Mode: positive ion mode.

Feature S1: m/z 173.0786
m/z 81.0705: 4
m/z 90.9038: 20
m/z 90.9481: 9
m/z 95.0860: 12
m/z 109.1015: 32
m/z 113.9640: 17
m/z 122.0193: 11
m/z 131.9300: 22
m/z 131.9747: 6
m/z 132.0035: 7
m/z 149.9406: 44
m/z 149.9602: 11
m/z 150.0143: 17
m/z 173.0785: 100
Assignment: Ion formula probably C6H14NaO4+. The call may need more than this one scan. Much of the strong signal is not assigned to this ion. Elutes at 107 s.

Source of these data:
Acquired on: Q Exactive
Preparation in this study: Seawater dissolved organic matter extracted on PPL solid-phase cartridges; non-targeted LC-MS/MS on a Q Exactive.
Run type: pooled QC
Title: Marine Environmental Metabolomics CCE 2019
